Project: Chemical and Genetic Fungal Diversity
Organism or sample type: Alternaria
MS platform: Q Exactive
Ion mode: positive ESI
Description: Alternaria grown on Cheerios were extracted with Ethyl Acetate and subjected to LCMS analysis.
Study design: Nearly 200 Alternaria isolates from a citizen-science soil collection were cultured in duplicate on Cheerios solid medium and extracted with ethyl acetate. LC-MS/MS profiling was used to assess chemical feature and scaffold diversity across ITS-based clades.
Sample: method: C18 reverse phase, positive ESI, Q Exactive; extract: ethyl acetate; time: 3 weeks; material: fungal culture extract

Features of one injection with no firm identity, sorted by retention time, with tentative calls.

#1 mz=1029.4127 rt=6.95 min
{"peak_list": [[195.0625, 39, "C8H12NaO4+"], [255.0835, 7, "C10H16NaO6+"], [281.0990, 82, "C12H18NaO6+"], [282.1023, 5], [341.1198, 8, "C14H22NaO8+"], [367.1353, 57, "C16H24NaO8+"], [368.1384, 5], [427.1564, 8, "C18H28NaO10+"], [453.1720, 35, "C20H30NaO10+"], [454.1754, 4], [513.1935, 8, "C22H34NaO12+"], [539.2090, 24], [540.2123, 4], [599.2298, 8, "C26H40NaO14+"], [625.2446, 18, "C28H42NaO14+"], [685.2653, 6, "C30H46NaO16+"], [711.2808, 11, "C32H48NaO16+"], [771.3005, 5, "C34H52NaO18+"], [797.3174, 7, "C36H54NaO18+"], [857.3401, 3], [883.3528, 4, "C40H60NaO20+"], [1029.4125, 100, "C46H70NaO24+ (precursor)"]]}
Assignment: Likely formula C46H70O24 ([M+Na]+, ion C46H70NaO24+). Confidence 0.90.
Structure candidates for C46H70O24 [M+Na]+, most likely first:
CC(=O)OC(C)CC(=O)OC(C)CC(=O)OC(C)CC(=O)OC(C)CC(=O)OC(C)CC(=O)OC(C)CC(=O)OC(C)CC(=O)OC(C)CC(=O)OC(C)CC(=O)OC(C)CC(=O)OC(C)CC(=O)O (in silico), p=0.22
something else, p=0.78

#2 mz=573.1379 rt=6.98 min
{"peak_list": [[69.0335, 15, "C4H5O+"], [109.0283, 40, "C6H5O2+"], [127.0387, 20, "C6H7O3+"], [141.0544, 17, "C7H9O3+"], [155.0336, 54, "C7H7O4+"], [169.0493, 65, "C8H9O4+"], [179.0336, 33, "C9H7O4+"], [260.0674, 36, "C14H12O5+•"], [337.0911, 28, "C16H17O8+"], [359.0904, 17, "C22H15O5+"], [385.0695, 18, "C23H13O6+"], [403.0803, 24, "C23H15O7+"], [449.1012, 16, "C28H17O6+"], [467.1118, 24, "C28H19O7+"], [477.0957, 34, "C29H17O7+"], [493.1276, 24, "C30H21O7+"], [495.1067, 67, "C29H19O8+"], [511.1378, 53, "C30H23O8+"], [513.1172, 98, "C29H21O9+"], [514.1208, 18], [555.1272, 44, "C31H23O10+"], [573.1369, 100, "C31H25O11+ (precursor)"]]}
Assignment: Likely Xanthoquinodin A1, COC(=O)C12Oc3cc4c(c(O)c3C(O)=C1C(=O)CCC2O)C1C=CC2(C4)C(=O)c3cc(C)cc(O)c3C(O)=C2C1=O or a close isomer (C31H24O11, [M+H]+). Confidence 0.71.

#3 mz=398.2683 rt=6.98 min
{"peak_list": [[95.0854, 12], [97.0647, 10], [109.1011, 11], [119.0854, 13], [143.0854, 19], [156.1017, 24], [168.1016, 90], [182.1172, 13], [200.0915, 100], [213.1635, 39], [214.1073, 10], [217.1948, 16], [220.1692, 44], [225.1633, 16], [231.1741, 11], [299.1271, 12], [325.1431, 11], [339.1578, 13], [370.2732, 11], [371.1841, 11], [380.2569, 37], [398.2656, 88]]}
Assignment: Losses from the precursor: H2O to 380.2569, CO to 370.2732. Small ions: 156.1017 C8H14NO2+, 143.0854 C11H11+, 119.0854 C9H11+, 109.1011 C8H13+, 97.0647 C6H9O+, 95.0854 C7H11+.

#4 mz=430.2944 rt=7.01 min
{"peak_list": [[119.0853, 5, "C9H11+"], [161.1322, 11, "C12H17+"], [163.1479, 6, "C12H19+"], [170.1172, 29, "C9H16NO2+ (*c1c(O)c(C(C)CC)n(C)c1O)"], [182.1173, 26, "C10H16NO2+"], [196.0963, 8, "C10H14NO3+ (*C(=O)c1c(O)c(C(C)CC)n(C)c1O)"], [196.1331, 6, "C11H18NO2+"], [213.1635, 6, "C16H21+"], [214.1070, 100, "C10H16NO4+"], [215.1105, 6], [225.1633, 5, "C17H21+"], [316.2260, 6, "C20H30NO2+"], [333.0880, 45], [340.2264, 10, "C22H30NO2+"], [358.2369, 11, "C22H32NO3+ (*C1C=CC2CC(C)CC(C)C2C1C(=O)c1c(O)c(C(C)CC)n(C)c1O)"], [387.1346, 17], [388.2843, 5, "C24H38NO3+"], [389.1136, 8], [394.2729, 15, "C26H36NO2+"], [412.2836, 72, "C26H38NO3+"], [413.2868, 13], [430.2941, 10, "C26H40NO4+ (precursor)"]]}
Assignment: Likely CCC(C)c1c(O)c(C(=O)C2C3C(C)CC(C)CC3C=CC2C2(C)OC2C)c(O)n1C (C26H39NO4, [M+H]+). Confidence 0.73.
Structure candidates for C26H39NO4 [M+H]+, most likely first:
CCC(C)c1c(O)c(C(=O)C2C3C(C)CC(C)CC3C=CC2C2(C)OC2C)c(O)n1C, p=0.73
C=C(C(C)O)C1C=CC2CC(C)CC(C)C2C1C(O)=C1C(=O)C(C(C)CC)N(C)C1=O, p=0.08
CC1=CC2CC(C)CC(C)C2C(C(=O)C2=C(O)C(C(C)C)N(C)C2=O)C1C1(C)OC1C, p=0.03
something else, p=0.16

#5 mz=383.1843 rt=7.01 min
{"peak_list": [[69.0690, 4, "C5H9+"], [81.0688, 4, "C6H9+"], [109.1011, 7, "C8H13+"], [116.1068, 7], [123.1167, 8, "C9H15+"], [220.1692, 18], [240.1140, 5], [241.0855, 11, "C15H13O3+"], [243.1011, 9, "C15H15O3+"], [271.1323, 14, "C17H19O3+"], [272.1400, 15, "C17H20O3+•"], [299.1272, 82, "C18H19O4+"], [300.1305, 9], [307.1689, 4, "C21H23O2+"], [323.1272, 13, "C20H19O4+"], [323.1639, 5, "C21H23O3+"], [327.1221, 6, "C19H19O5+"], [351.1211, 6], [351.1585, 49, "C22H23O4+"], [352.1627, 7], [365.1372, 12], [383.1863, 100, "C23H27O5+ (precursor)"]]}
Assignment: Tentative composition C23H27O5+. Confidence 0.82.
Structure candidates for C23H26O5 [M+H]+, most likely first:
CC=C(C)C(=O)c1c(OC)c2c(c3c(CCC)cc(=O)oc13)OC(C)(C)C=C2, p=0.11
CC=C(C)C(=O)c1c2c(c3oc(=O)cc(CCC)c3c1OC)C=CC(C)(C)O2, p=0.06
something else, p=0.83

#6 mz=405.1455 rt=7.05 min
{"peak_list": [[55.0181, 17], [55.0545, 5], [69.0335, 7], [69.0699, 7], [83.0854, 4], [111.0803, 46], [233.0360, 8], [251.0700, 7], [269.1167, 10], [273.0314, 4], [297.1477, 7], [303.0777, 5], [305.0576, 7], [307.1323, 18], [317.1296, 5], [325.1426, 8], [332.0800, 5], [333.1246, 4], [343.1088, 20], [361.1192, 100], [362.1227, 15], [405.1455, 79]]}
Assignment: Tentative formulas, best first: C21H26O6P+ (94% of fragment height). The first would be C21H25O6P as [M+H]+. Under C21H26O6P+: peaks explained: 361.1192 C19H22O5P+, 343.1088 C19H20O4P+, 317.1296 C18H22O3P+, 307.1323 C20H19O3+, 305.0576 C15H14O5P+, 303.0777 C16H16O4P+, 297.1477 C19H21O3+, 269.1167 C17H17O3+, 251.0700 C16H11O3+, 233.0360 C12H10O3P+, 111.0803 C7H11O+, 69.0699 C5H9+, 69.0335 C4H5O+, 55.0545 C4H7+, 55.0181 C3H3O+.

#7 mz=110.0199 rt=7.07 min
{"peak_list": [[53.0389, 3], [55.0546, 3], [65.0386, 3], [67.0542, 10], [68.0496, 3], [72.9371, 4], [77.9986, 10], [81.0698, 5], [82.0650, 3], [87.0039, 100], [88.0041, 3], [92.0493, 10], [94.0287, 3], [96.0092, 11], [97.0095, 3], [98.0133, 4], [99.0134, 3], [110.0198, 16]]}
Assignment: Reads as magnesium adduct ion (MgC2H4N3O+). A better scan would help confirm this. Confidence 0.89.

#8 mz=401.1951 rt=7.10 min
{"peak_list": [[55.0181, 3], [55.0545, 6, "C4H7+"], [69.0699, 3], [83.0490, 14, "C5H7O+"], [111.0803, 10, "C7H11O+"], [175.1115, 5, "C12H15O+"], [179.0337, 5, "C9H7O4+"], [242.0566, 4], [247.0959, 3], [261.0754, 4, "C14H13O5+"], [261.1117, 4, "C15H17O4+"], [271.0961, 100, "C16H15O4+"], [272.0994, 11], [289.1065, 12, "C16H17O5+"], [315.0865, 3], [327.1584, 23, "C20H23O4+"], [328.1615, 3], [333.1043, 5], [361.1001, 3], [371.1477, 12, "C21H23O6+"], [384.2523, 2], [385.1632, 5, "C22H25O6+"]]}
Assignment: Likely formula C23H28O6 ([M+H]+, ion C23H29O6+). Confidence 0.83.
Structure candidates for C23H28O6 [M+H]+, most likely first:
CCCCCCC(=O)OC(CC=C(C)C)C1=CC(=O)c2c(O)ccc(O)c2C1=O, p=0.20
something else, p=0.80

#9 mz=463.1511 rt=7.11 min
{"peak_list": [[55.0181, 9, "C3H3O+"], [55.0545, 9, "C4H7+"], [69.0699, 8, "C5H9+"], [83.0490, 14, "C5H7O+"], [111.0803, 25, "C7H11O+"], [277.0619, 16, "C15H14ClO3+"], [299.1190, 13, "C19H20ClO+"], [303.0775, 34, "C17H16ClO3+"], [317.0928, 7, "C18H18ClO3+"], [323.1268, 10, "C20H19O4+"], [327.1210, 33], [331.0724, 37, "C18H16ClO4+"], [343.1089, 34, "C20H20ClO3+"], [345.1244, 8, "C20H22ClO3+"], [361.1195, 22, "C20H22ClO4+"], [375.1355, 24, "C21H24ClO4+"], [387.1377, 13], [391.1303, 12, "C21H24ClO5+"], [401.1111, 10], [419.1246, 99, "C22H24ClO6+"], [420.1279, 14], [463.1508, 100, "C24H28ClO7+ (precursor)"]]}
Assignment: Tentative composition C24H28ClO7+. Confidence 0.77.

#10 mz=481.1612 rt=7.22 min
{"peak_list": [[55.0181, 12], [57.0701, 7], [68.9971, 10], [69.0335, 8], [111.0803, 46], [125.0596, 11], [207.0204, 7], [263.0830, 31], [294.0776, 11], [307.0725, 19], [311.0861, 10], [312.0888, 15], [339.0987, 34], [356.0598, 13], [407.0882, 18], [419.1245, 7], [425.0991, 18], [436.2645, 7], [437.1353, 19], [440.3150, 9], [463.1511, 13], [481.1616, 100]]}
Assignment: Losses from the precursor: H2O to 463.1511, C4H8 to 425.0991. Small ions: 125.0596 C7H9O2+, 111.0803 C7H11O+, 69.0335 C4H5O+, 57.0701 C4H9+, 55.0181 C3H3O+.

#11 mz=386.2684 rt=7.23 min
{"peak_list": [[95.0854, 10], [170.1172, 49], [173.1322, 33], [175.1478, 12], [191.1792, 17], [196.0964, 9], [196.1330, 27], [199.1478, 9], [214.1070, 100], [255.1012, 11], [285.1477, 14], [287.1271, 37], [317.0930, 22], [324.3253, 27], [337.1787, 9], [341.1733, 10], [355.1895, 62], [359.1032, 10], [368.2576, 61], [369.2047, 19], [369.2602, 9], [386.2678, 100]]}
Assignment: The ion is C24H36NO3+. A better scan would help confirm this.

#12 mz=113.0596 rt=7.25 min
{"peak_list": [[53.0026, 2], [67.0542, 3, "C5H7+"], [68.0495, 2], [69.0335, 63, "C4H5O+"], [69.0699, 3, "C5H9+"], [70.0287, 5], [70.0369, 2], [70.0650, 2], [71.0492, 1], [79.0541, 4], [95.0491, 3, "C6H7O+"], [96.0078, 4], [96.0807, 4], [113.0595, 100, "C6H9O2+ (precursor)"]]}
Assignment: [M+H-H2O]+ of C6H10O3; best candidate, uncertain: (Hydroxyethyl)methacrylate, C=C(C)C(=O)OCCO. Confidence 0.67.
Structure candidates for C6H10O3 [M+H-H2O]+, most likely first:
(Hydroxyethyl)methacrylate, C=C(C)C(=O)OCCO, p=0.67
something else, p=0.33

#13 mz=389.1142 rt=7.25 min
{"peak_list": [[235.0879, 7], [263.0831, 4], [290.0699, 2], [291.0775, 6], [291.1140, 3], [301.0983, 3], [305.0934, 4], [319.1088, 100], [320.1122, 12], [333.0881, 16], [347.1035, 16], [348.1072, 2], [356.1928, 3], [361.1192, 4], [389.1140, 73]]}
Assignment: Likely metal adduct ion. Confidence 0.74.

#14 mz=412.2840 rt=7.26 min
{"peak_list": [[95.0854, 5, "C7H11+"], [109.1010, 5, "C8H13+"], [119.0853, 5, "C9H11+"], [143.0852, 9, "C11H11+"], [170.1172, 17, "C9H16NO2+"], [182.1172, 71, "C10H16NO2+"], [183.1202, 5], [196.0963, 10, "C10H14NO3+"], [196.1329, 7, "C11H18NO2+"], [201.1633, 5, "C15H21+"], [213.1633, 14, "C16H21+"], [214.1069, 100], [215.1103, 7], [217.1945, 8, "C16H25+"], [224.1640, 6, "C13H22NO2+"], [225.1633, 10, "C17H21+"], [231.1738, 10, "C16H23O+"], [243.1738, 4, "C17H23O+"], [384.2891, 9, "C25H38NO2+"], [394.2729, 25, "C26H36NO2+"], [395.2765, 5], [412.2834, 54, "C26H38NO3+ (precursor)"]]}
Assignment: The ion is C26H38NO3+. Likely class: Prenol lipids. Confidence 0.99.

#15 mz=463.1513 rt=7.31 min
{"peak_list": [[55.0181, 7, "C3H3O+"], [55.0545, 6, "C4H7+"], [69.0699, 5, "C5H9+"], [83.0490, 9, "C5H7O+"], [111.0803, 17, "C7H11O+"], [263.0829, 7, "C15H16ClO2+"], [277.0617, 6, "C15H14ClO3+"], [299.1194, 6, "C19H20ClO+"], [303.0777, 18, "C17H16ClO3+"], [327.1215, 18, "C19H19O5+"], [331.0724, 20, "C18H16ClO4+"], [335.0849, 6], [343.1089, 17, "C20H20ClO3+"], [361.1196, 12, "C20H22ClO4+"], [375.1354, 12, "C21H24ClO4+"], [387.1373, 15], [391.1309, 5, "C21H24ClO5+"], [401.1114, 5], [419.1232, 45, "C22H24ClO6+"], [420.1273, 7], [430.1924, 6], [463.1505, 100, "C24H28ClO7+ (precursor)"]]}
Assignment: Tentative composition C24H28ClO7+. Confidence 0.77.

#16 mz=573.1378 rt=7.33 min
{"peak_list": [[109.0283, 35, "C6H5O2+"], [127.0388, 14, "C6H7O3+"], [141.0543, 12, "C7H9O3+"], [155.0336, 37, "C7H7O4+"], [169.0492, 44, "C8H9O4+"], [179.0336, 38, "C9H7O4+"], [260.0675, 55, "C14H12O5+•"], [319.0804, 12, "C16H15O7+"], [359.0903, 23, "C22H15O5+"], [385.0696, 18, "C23H13O6+"], [433.1060, 13, "C28H17O5+"], [435.0844, 13, "C27H15O6+"], [449.1009, 15, "C28H17O6+"], [463.0803, 33, "C28H15O7+"], [477.0957, 36, "C29H17O7+"], [493.1273, 52, "C30H21O7+"], [495.1064, 22, "C29H19O8+"], [511.1378, 48, "C30H23O8+"], [513.1168, 15, "C29H21O9+"], [537.1172, 16, "C31H21O9+"], [555.1271, 32, "C31H23O10+"], [573.1377, 100, "C31H25O11+ (precursor)"]]}
Assignment: Likely Xanthoquinodin A1, COC(=O)C12Oc3cc4c(c(O)c3C(O)=C1C(=O)CCC2O)C1C=CC2(C4)C(=O)c3cc(C)cc(O)c3C(O)=C2C1=O or a close isomer (C31H24O11, [M+H]+). Confidence 0.83.
Structure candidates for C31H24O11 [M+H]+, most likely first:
Xanthoquinodin A1, COC(=O)C12Oc3cc4c(c(O)c3C(O)=C1C(=O)CCC2O)C1C=CC2(C4)C(=O)c3cc(C)cc(O)c3C(O)=C2C1=O, p=0.32
Xanthoquinodin B9, COC(=O)C12Oc3c(c(O)cc4c3C3C=CC5(C4)C(=O)c4cc(C)cc(O)c4C(O)=C5C3=O)C(O)=C1C(=O)CCC2O, p=0.05
something else, p=0.63

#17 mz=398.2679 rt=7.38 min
{"peak_list": [[95.0853, 5, "C7H11+"], [109.1010, 6, "C8H13+"], [119.0853, 6, "C9H11+"], [143.0853, 11, "C11H11+"], [156.1016, 19, "C8H14NO2+"], [168.1015, 76, "C9H14NO2+"], [182.0808, 9, "C9H12NO3+"], [182.1171, 11, "C10H16NO2+"], [199.1477, 5, "C15H19+"], [200.0914, 100], [201.0948, 5], [201.1633, 5, "C15H21+"], [210.1484, 7, "C12H20NO2+"], [213.1634, 18, "C16H21+"], [214.1069, 12], [217.1945, 9, "C16H25+"], [220.1691, 5, "C14H22NO+"], [225.1633, 11, "C17H21+"], [231.1739, 9, "C16H23O+"], [370.2733, 10, "C24H36NO2+"], [380.2574, 29, "C25H34NO2+"], [398.2676, 70, "C25H36NO3+ (precursor)"]]}
Assignment: Tentative composition C25H36NO3+. Confidence 0.59.
Structure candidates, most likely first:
CC1CC(C)C2C(C=CC(C3(C)OC3C)C2C(=O)C2=C(O)C(C(C)C)N(C)C2=O)C1 as [M+H-H2O]+, p=0.14
CC=C(C)C1C(C)=CC2C=CCC(C)C2C1C(O)=C1C(=O)C(C(C)C)N(C)C1=O as [M+H]+ (in silico), p=0.04
something else, p=0.82

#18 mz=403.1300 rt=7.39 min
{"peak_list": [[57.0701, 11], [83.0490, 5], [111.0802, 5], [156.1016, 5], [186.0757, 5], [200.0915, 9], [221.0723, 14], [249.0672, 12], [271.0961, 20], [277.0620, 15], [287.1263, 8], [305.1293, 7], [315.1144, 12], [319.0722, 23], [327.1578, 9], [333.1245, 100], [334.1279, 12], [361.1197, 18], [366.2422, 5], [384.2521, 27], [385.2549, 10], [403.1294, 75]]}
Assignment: Losses from the precursor: C2H2O to 361.1197. Small ions: 156.1016 C8H14NO2+, 111.0802 C7H11O+, 83.0490 C5H7O+, 57.0701 C4H9+.

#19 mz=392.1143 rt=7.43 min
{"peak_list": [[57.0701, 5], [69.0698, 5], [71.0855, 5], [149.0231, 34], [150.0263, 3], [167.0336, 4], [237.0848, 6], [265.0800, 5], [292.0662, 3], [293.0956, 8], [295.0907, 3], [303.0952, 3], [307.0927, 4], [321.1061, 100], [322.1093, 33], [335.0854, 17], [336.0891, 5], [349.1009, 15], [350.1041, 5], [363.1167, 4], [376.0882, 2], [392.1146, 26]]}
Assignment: Small ions: 71.0855 C5H11+, 57.0701 C4H9+.

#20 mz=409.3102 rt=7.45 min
{"peak_list": [[57.0701, 17, "C4H9+"], [69.0699, 52, "C5H9+"], [81.0698, 15, "C6H9+"], [83.0854, 21, "C6H11+"], [93.0698, 12, "C7H9+"], [95.0854, 20, "C7H11+"], [99.0439, 10, "C5H7O2+"], [107.0854, 19, "C8H11+"], [109.1011, 15, "C8H13+"], [111.0803, 21, "C7H11O+"], [119.0855, 10, "C9H11+"], [121.1010, 11, "C9H13+"], [123.1166, 14, "C9H15+"], [157.1010, 10, "C12H13+"], [173.0956, 16, "C12H13O+"], [187.1115, 12, "C13H15O+"], [214.1073, 18], [220.1692, 24], [227.1430, 14, "C16H19O+"], [267.1739, 24, "C19H23O+"], [391.2993, 42, "C28H39O+"], [409.3095, 100, "C28H41O2+ (precursor)"]]}
Assignment: Tentative composition C28H41O2+. A better scan would help confirm this. Confidence 0.68.

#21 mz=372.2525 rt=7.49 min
{"peak_list": [[57.0701, 13, "C4H9+"], [95.0854, 11, "C7H11+"], [101.0596, 9, "C5H9O2+"], [111.0439, 9, "C6H7O2+"], [129.0543, 14, "C6H9O3+"], [147.0649, 18], [156.1015, 40, "C8H14NO2+"], [161.1322, 8, "C12H17+"], [173.1321, 30, "C13H17+"], [175.1478, 10, "C13H19+"], [182.1172, 32, "C10H16NO2+"], [191.1791, 15, "C14H23+"], [200.0914, 58], [200.1278, 12, "C10H18NO3+"], [214.1070, 28], [289.0982, 42], [317.0932, 13], [344.1164, 13], [354.2418, 54, "C23H32NO2+"], [355.1454, 17], [355.2449, 8], [372.2519, 100, "C23H34NO3+ (precursor)"]]}
Assignment: Likely formula C23H33NO3 ([M+H]+, ion C23H34NO3+). A better scan would help confirm this. Confidence 0.80.

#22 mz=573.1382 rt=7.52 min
{"peak_list": [[109.0283, 39, "C6H5O2+"], [127.0388, 23, "C6H7O3+"], [141.0545, 16, "C7H9O3+"], [155.0336, 52, "C7H7O4+"], [169.0493, 57, "C8H9O4+"], [179.0336, 48, "C9H7O4+"], [260.0676, 77, "C14H12O5+•"], [319.0807, 17, "C16H15O7+"], [359.0903, 32, "C22H15O5+"], [385.0699, 26, "C23H13O6+"], [433.1058, 16, "C28H17O5+"], [435.0847, 15, "C27H15O6+"], [449.1010, 22, "C28H17O6+"], [463.0804, 46, "C28H15O7+"], [477.0962, 48, "C29H17O7+"], [493.1275, 67, "C30H21O7+"], [495.1066, 32, "C29H19O8+"], [511.1378, 54, "C30H23O8+"], [513.1157, 20, "C29H21O9+"], [537.1178, 20, "C31H21O9+"], [555.1272, 38, "C31H23O10+"], [573.1362, 100, "C31H25O11+ (precursor)"]]}
Assignment: Likely Xanthoquinodin A1, COC(=O)C12Oc3cc4c(c(O)c3C(O)=C1C(=O)CCC2O)C1C=CC2(C4)C(=O)c3cc(C)cc(O)c3C(O)=C2C1=O or a close isomer (C31H24O11, [M+H]+). Confidence 0.83.
Structure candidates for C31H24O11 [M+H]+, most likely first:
Xanthoquinodin A1, COC(=O)C12Oc3cc4c(c(O)c3C(O)=C1C(=O)CCC2O)C1C=CC2(C4)C(=O)c3cc(C)cc(O)c3C(O)=C2C1=O, p=0.32
Xanthoquinodin B9, COC(=O)C12Oc3c(c(O)cc4c3C3C=CC5(C4)C(=O)c4cc(C)cc(O)c4C(O)=C5C3=O)C(O)=C1C(=O)CCC2O, p=0.05
something else, p=0.63
